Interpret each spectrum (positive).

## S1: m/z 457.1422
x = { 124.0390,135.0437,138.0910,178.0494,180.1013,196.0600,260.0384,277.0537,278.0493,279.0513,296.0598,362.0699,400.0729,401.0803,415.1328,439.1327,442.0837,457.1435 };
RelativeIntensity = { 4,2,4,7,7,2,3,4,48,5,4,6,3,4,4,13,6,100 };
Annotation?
Mass differences fit H2O to 439.1327. By mass alone: 138.0910 C8H12NO+, 124.0390 C6H6NO2+. No formula scored well. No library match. Eluted at 4.0 min.

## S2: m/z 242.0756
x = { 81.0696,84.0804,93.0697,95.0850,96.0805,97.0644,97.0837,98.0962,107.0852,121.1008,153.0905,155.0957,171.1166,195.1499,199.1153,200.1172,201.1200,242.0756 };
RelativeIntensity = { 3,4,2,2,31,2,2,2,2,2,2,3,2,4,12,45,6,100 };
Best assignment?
By mass alone: 84.0804 C5H10N+. No formula scored well. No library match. Eluted at 4.0 min.

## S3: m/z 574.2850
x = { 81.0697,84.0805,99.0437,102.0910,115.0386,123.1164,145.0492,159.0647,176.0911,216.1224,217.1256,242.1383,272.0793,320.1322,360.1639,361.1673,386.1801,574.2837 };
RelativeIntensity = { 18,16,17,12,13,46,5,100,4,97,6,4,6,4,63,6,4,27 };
assignment = ["C6H9+","C5H10N+","C5H7O2+","C5H12NO+","C5H7O3+","C9H15+","C6H9O4+","C7H11O4+","C7H14NO4+","C10H18NO4+","","C12H20NO4+","","","C16H26NO8+","","C18H28NO8+","C27H44NO12+ (precursor)"]
What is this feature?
Ion formula probably C27H44NO12+. Eluted at 4.0 min.

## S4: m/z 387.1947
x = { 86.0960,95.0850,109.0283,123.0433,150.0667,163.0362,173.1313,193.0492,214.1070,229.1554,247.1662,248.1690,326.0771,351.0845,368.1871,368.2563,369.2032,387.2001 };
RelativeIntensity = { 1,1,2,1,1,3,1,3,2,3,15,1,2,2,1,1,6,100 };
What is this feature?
By mass alone: 123.0433 C7H7O2+, 109.0283 C6H5O2+, 95.0850 C7H11+, 86.0960 C5H12N+. No formula scored well. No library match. Eluted at 4.0 min.

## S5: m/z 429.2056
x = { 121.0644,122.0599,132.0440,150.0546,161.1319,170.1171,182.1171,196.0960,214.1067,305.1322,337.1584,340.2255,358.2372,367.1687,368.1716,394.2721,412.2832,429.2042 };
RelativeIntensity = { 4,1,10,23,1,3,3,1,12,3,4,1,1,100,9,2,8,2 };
assignment = ["","","C8H6NO+","C8H8NO2+","","","","","C10H16NO4+","","","","","C13H24N6NaO5+","","","","C15H30N6NaO7+ (precursor)"]
Which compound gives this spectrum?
Likely formula C15H30N6O7 ([M+Na]+, ion C15H30N6NaO7+). Another ion of the same compound would help confirm this. Eluted at 4.0 min.

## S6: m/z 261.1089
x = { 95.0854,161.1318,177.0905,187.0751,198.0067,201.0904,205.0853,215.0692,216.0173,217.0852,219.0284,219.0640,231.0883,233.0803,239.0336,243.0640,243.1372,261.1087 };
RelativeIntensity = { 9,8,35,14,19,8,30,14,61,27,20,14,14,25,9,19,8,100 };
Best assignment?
Likely formula C13H18O4 ([M+Na]+, ion C13H18NaO4+). Eluted at 4.1 min.

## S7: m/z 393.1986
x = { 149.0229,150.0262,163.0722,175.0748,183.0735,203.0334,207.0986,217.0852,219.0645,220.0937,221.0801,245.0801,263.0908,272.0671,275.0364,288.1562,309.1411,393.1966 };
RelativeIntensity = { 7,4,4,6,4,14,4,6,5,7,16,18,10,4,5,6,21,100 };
assignment = ["C8H5O3+","","C8H12NaO2+","C11H11O2+","C6H12N2NaO3+","C11H7O4+","C10H16NaO3+","","","C10H15NNaO3+","C12H13O4+","","","","","C15H23NNaO3+","C13H22N2NaO5+","C18H30N2NaO6+ (precursor)"]
What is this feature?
Likely formula C18H30N2O6 ([M+Na]+, ion C18H30N2NaO6+). A better scan would help confirm this. Eluted at 4.1 min.
Possible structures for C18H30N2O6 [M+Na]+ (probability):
- CC(C)OCCOCc1ccc(OCC(O)CN(N=O)C(C)C)cc1O (in silico), p=0.06
- CC(C)OCCOCc1ccc(OCC(O)CN(N=O)C(C)C)c(O)c1 (in silico), p=0.03
- CC(CO)OCCOCc1ccc(OCC(O)CN(N=O)C(C)C)cc1 (in silico), p=0.03
- other, p=0.88

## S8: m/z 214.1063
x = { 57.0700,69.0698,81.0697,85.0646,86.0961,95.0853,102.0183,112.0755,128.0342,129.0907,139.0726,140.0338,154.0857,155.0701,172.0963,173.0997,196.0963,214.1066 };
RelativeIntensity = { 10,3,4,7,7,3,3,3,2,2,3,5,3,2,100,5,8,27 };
assignment = ["C4H9+","","","C5H9O+","C5H12N+","","","","","","","C6H6NO3+","","","C8H14NO3+","","C10H14NO3+","C10H16NO4+ (precursor)"]
Identity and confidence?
Likely formula C10H15NO4 ([M+H]+, ion C10H16NO4+). Eluted at 4.1 min.

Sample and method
Source: Alternaria
Instrument: Q Exactive
Run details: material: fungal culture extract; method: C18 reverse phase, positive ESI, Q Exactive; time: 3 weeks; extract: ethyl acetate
Title: Chemical and Genetic Fungal Diversity
